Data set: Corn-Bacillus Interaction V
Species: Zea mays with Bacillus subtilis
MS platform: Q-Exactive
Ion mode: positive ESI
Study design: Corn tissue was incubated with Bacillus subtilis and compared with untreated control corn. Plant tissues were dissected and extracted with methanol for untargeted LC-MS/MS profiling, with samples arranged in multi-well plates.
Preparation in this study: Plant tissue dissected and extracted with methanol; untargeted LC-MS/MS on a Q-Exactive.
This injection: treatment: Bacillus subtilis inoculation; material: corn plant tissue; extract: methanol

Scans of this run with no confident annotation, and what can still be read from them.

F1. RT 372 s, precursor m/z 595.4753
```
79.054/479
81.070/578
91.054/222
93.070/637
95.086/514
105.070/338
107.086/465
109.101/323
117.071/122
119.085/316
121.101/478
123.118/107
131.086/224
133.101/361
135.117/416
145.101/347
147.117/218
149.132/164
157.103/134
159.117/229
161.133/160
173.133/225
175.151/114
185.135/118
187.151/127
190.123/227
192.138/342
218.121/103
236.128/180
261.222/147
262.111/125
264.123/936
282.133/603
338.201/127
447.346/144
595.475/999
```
Ion formula probably C39H63O4+. This ion alone may not settle the call. (p = 0.63).
Annotated peaks: 79.054 = C6H7+ | 81.070 = C6H9+ | 91.054 = C7H7+ | 93.070 = C7H9+ | 95.086 = C7H11+ | 105.070 = C8H9+ | 107.086 = C8H11+ | 109.101 = C8H13+ | 119.085 = C9H11+ | 131.086 = C10H11+ | 133.101 = C10H13+ | 135.117 = C10H15+ | 145.101 = C11H13+ | 147.117 = C11H15+ | 149.132 = C11H17+ | 159.117 = C12H15+ | 161.133 = C12H17+ | 173.133 = C13H17+ | 261.222 = C18H29O+ | 447.346 = C28H47O4+ | 595.475 = C39H63O4+ (precursor)

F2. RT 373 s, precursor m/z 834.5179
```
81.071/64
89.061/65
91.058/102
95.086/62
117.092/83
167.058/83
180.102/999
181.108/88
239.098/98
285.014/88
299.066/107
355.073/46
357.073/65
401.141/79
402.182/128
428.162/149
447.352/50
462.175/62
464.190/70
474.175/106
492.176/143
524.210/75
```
Low-mass fragments fit 95.086 C7H11+, 89.061 C4H9O2+. No confident formula. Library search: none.

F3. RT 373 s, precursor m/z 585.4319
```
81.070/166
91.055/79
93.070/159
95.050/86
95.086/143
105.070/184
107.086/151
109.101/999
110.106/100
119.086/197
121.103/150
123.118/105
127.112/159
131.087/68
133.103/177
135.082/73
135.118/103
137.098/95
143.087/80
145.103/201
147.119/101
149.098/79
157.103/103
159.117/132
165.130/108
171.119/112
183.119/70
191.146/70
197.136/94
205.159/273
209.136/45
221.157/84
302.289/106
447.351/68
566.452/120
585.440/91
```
Ion C40H57O3+, likely [M+H]+ of C40H56O3; structure open. Class: Prenol lipids. (p = 0.88).
Ranked candidates for C40H56O3 [M+H]+: CC(=O)CCCC(C)(C)C(=O)C=CC(C)=CC=CC(C)=CC=CC=C(C)C=CC=C(C)C=CC12OC1(C)CCCC2(C)C (0.08) | CC(C#CC1=C(C)CC(O)CC1(C)C)=CCCC(C)=CC=CC=C(C)C=CC=C(C)C=CC12OC1(C)CC(O)CC2(C)C (0.07) | capsanthin, CC(C=CC=C(C)C=CC(=O)C1(C)CC(O)CC1(C)C)=CC=CC=C(C)C=CC=C(C)C=CC1=C(C)CC(O)CC1(C)C (0.05) | other (0.80)
Annotated peaks: 81.070 = C6H9+ | 91.055 = C7H7+ | 93.070 = C7H9+ | 95.050 = C6H7O+ | 95.086 = C7H11+ | 105.070 = C8H9+ | 107.086 = C8H11+ | 109.101 = C8H13+ | 119.086 = C9H11+ | 127.112 = C8H15O+ | 159.117 = C12H15+ | 205.159 = C14H21O+

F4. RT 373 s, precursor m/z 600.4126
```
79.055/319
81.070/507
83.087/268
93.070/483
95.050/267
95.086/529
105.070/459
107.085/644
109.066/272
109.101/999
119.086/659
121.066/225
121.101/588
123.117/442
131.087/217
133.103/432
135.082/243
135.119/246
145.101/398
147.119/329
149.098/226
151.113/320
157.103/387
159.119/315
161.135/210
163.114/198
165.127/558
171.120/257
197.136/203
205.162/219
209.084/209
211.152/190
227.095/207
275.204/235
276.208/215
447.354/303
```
Low-mass fragments fit 165.127 C11H17O+, 145.101 C11H13+, 123.117 C9H15+, 119.086 C9H11+, 109.101 C8H13+, 107.085 C8H11+, 105.070 C8H9+, 95.086 C7H11+, 93.070 C7H9+, 81.070 C6H9+, 79.055 C6H7+. No confident formula. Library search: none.

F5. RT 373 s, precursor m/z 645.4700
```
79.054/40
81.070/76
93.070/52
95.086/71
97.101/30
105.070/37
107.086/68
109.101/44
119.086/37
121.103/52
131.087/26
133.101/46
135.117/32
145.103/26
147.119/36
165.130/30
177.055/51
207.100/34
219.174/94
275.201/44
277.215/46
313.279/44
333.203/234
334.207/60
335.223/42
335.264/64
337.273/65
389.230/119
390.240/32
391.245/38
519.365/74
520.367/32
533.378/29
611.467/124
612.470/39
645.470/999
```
Ion formula probably C37H66NaO7+. (p = 0.68).
Ranked candidates for C37H66O7 [M+Na]+: Bullatacin, CCCCCCCCCCC(O)C1CCC(C2CCC(C(O)CCCCCCCCCCC(O)CC3=CC(C)OC3=O)O2)O1 (0.25) | Bullatacinone, CCCCCCCCCCC(O)C1CCC(C2CCC(C(O)CCCCCCCCCCC3CC(CC(C)=O)C(=O)O3)O2)O1 (0.05) | other (0.70)
Annotated peaks: 79.054 = C6H7+ | 81.070 = C6H9+ | 93.070 = C7H9+ | 95.086 = C7H11+ | 97.101 = C7H13+ | 105.070 = C8H9+ | 107.086 = C8H11+ | 109.101 = C8H13+ | 119.086 = C9H11+ | 133.101 = C10H13+ | 135.117 = C10H15+ | 177.055 = C10H9O3+ | 207.100 = C10H16NaO3+ | 219.174 = C15H23O+ | 275.201 = C18H27O2+ | 333.203 = C18H30NaO4+ | 335.223 = C20H31O4+ | 389.230 = C21H34NaO5+ | 391.245 = C21H36NaO5+ | 519.365 = C29H52NaO6+ | 645.470 = C37H66NaO7+ (precursor)

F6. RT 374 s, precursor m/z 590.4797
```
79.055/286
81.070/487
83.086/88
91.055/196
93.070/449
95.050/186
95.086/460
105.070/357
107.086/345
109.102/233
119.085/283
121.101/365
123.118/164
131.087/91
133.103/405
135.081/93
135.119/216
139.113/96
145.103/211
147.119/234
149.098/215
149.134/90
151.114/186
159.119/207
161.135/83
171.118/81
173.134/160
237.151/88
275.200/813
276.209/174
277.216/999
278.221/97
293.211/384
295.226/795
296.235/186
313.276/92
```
Ion C36H64NO5+, likely [M+NH4]+ of C36H60O5; structure open. This scan alone may not settle the call. (p = 0.82).
Annotated peaks: 79.055 = C6H7+ | 81.070 = C6H9+ | 83.086 = C6H11+ | 91.055 = C7H7+ | 93.070 = C7H9+ | 95.050 = C6H7O+ | 95.086 = C7H11+ | 105.070 = C8H9+ | 107.086 = C8H11+ | 119.085 = C9H11+ | 275.200 = C18H27O2+ | 276.209 = C18H28O2+• | 277.216 = C18H29O2+ | 293.211 = C18H29O3+ | 295.226 = C18H31O3+

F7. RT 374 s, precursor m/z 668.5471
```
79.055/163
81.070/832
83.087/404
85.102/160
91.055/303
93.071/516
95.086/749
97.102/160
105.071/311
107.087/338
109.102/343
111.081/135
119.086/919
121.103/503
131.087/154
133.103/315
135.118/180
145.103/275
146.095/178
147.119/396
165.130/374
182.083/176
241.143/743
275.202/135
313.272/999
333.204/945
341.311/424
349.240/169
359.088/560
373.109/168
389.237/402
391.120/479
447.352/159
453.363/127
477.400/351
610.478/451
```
Ion formula probably C39H74NO7+. (p = 0.82).
Annotated peaks: 79.055 = C6H7+ | 81.070 = C6H9+ | 83.087 = C6H11+ | 85.102 = C6H13+ | 91.055 = C7H7+ | 93.071 = C7H9+ | 95.086 = C7H11+ | 97.102 = C7H13+ | 105.071 = C8H9+ | 111.081 = C7H11O+ | 119.086 = C9H11+ | 241.143 = C13H21O4+ | 275.202 = C18H27O2+ | 313.272 = C19H37O3+ | 349.240 = C24H31NO+• | 610.478 = C36H66O7+•

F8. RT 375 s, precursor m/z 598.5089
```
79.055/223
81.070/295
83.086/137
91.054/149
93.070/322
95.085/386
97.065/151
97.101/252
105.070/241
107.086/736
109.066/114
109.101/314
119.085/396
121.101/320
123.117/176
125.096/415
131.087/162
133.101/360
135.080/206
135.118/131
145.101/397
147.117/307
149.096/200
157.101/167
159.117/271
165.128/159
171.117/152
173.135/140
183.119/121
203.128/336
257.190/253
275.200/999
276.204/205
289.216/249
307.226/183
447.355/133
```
Low-mass fragments fit 171.117 C13H15+, 165.128 C11H17O+, 159.117 C12H15+, 157.101 C12H13+, 149.096 C10H13O+, 147.117 C11H15+, 145.101 C11H13+, 135.080 C9H11O+, 133.101 C10H13+, 125.096 C8H13O+, 123.117 C9H15+, 119.085 C9H11+, 109.101 C8H13+, 107.086 C8H11+, 105.070 C8H9+, 97.101 C7H13+, 97.065 C6H9O+, 95.085 C7H11+, 93.070 C7H9+, 91.054 C7H7+, 83.086 C6H11+, 81.070 C6H9+, 79.055 C6H7+. No confident formula. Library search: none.

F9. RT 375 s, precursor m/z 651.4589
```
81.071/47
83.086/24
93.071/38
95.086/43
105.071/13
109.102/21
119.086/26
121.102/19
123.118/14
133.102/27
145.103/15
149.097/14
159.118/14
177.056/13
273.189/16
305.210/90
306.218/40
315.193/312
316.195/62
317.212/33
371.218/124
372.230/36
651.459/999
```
Ion formula probably C39H64NaO6+. (p = 0.60).
Annotated peaks: 81.071 = C6H9+ | 83.086 = C6H11+ | 93.071 = C7H9+ | 95.086 = C7H11+ | 105.071 = C8H9+ | 119.086 = C9H11+ | 123.118 = C9H15+ | 133.102 = C10H13+ | 149.097 = C10H13O+ | 306.218 = C19H30O3+• | 315.193 = C18H28NaO3+ | 317.212 = C20H29O3+ | 371.218 = C21H32NaO4+ | 372.230 = C23H32O4+• | 651.459 = C39H64NaO6+ (precursor)

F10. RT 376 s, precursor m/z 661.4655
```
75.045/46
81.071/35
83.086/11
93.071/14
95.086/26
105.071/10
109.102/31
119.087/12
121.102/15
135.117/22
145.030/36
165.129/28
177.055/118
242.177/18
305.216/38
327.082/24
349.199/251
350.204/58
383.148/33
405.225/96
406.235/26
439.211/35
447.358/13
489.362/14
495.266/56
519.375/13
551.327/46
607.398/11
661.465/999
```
Ion formula probably C37H66NaO8+. (p = 0.68).
Ranked candidates for C37H66O8 [M+Na]+: CCCCCCCCCCCCCCCC(=O)OCC(O)COC(=O)CC=CCC1C(O)CC(O)C1C=CC(O)CCCCC (0.23) | CCCCCC(O)C=CC1C(O)CC(O)C1CC=CCC(=O)OCC(O)COC(=O)CCCCCCCCCCCCC(C)C (0.13) | other (0.64)
Annotated peaks: 75.045 = C3H7O2+ | 81.071 = C6H9+ | 83.086 = C6H11+ | 93.071 = C7H9+ | 95.086 = C7H11+ | 105.071 = C8H9+ | 109.102 = C8H13+ | 135.117 = C10H15+ | 177.055 = C10H9O3+ | 349.199 = C18H30NaO5+ | 405.225 = C21H34NaO6+ | 406.235 = C21H35NaO6+• | 661.465 = C37H66NaO8+ (precursor)

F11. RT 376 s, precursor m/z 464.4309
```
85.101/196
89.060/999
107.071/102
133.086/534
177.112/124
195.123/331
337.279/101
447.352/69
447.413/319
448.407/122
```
[M+NH4]+ of C26H54O5; a weak lead is 2-[2-[2-(2-octadecoxyethoxy)ethoxy]ethoxy]ethanol, CCCCCCCCCCCCCCCCCCOCCOCCOCCOCCO or something close to it. Class: Organooxygen compounds. (p = 0.66).
Ranked candidates for C26H54O5 [M+NH4]+: 2-[2-[2-(2-octadecoxyethoxy)ethoxy]ethoxy]ethanol, CCCCCCCCCCCCCCCCCCOCCOCCOCCOCCO (0.66) | other (0.34)
Annotated peaks: 85.101 = C6H13+ | 195.123 = C8H19O5+

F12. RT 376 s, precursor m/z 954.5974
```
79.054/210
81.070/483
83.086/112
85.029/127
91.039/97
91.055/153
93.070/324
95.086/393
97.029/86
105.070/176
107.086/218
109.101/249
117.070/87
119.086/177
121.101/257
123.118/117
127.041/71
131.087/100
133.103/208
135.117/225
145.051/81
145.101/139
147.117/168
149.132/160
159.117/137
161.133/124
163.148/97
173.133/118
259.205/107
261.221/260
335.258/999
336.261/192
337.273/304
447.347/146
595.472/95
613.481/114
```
Low-mass fragments fit 173.133 C13H17+, 163.148 C12H19+, 161.133 C12H17+, 159.117 C12H15+, 149.132 C11H17+, 147.117 C11H15+, 145.101 C11H13+, 135.117 C10H15+, 119.086 C9H11+, 117.070 C9H9+, 109.101 C8H13+, 107.086 C8H11+, 105.070 C8H9+, 97.029 C5H5O2+, 95.086 C7H11+, 93.070 C7H9+, 91.039 C3H7O3+, 85.029 C4H5O2+, 81.070 C6H9+, 79.054 C6H7+. No confident formula. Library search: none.

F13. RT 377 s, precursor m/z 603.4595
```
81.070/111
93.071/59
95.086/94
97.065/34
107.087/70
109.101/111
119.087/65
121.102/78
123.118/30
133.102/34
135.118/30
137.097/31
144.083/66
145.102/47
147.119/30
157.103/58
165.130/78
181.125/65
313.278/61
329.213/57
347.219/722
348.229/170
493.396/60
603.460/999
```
Low-mass fragments fit 145.102 C11H13+, 109.101 C8H13+, 95.086 C7H11+, 93.071 C7H9+, 81.070 C6H9+. No confident formula. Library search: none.

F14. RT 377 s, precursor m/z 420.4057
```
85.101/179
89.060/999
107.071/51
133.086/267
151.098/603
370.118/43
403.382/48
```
[M+NH4]+ of C24H50O4; a weak lead is 2-[2-(2-octadecoxyethoxy)ethoxy]ethanol, CCCCCCCCCCCCCCCCCCOCCOCCOCCO or something close to it. (p = 0.65).
Ranked candidates for C24H50O4 [M+NH4]+: 2-[2-(2-octadecoxyethoxy)ethoxy]ethanol, CCCCCCCCCCCCCCCCCCOCCOCCOCCO (0.65) | CC(C)CCCCCCCCCCCCCCCOCCOCCOCCO (in silico) (0.03) | other (0.32)
Annotated peaks: 85.101 = C6H13+ | 107.071 = C4H11O3+

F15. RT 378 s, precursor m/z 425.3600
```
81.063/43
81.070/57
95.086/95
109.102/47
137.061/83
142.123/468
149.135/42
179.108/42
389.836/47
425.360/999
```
Low-mass fragments fit 142.123 C8H16NO+, 109.102 C8H13+, 95.086 C7H11+, 81.070 C6H9+. No confident formula. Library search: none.

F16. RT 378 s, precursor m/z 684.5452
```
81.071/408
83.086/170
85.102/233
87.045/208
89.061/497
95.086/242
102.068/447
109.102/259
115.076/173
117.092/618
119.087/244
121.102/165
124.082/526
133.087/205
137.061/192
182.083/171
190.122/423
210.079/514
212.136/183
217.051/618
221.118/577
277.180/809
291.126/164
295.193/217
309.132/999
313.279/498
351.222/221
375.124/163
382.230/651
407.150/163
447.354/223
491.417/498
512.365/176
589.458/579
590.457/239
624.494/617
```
Low-mass fragments fit 137.061 C8H9O2+, 115.076 C6H11O2+, 109.102 C8H13+, 95.086 C7H11+, 85.102 C6H13+, 83.086 C6H11+, 81.071 C6H9+. No confident formula. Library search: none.
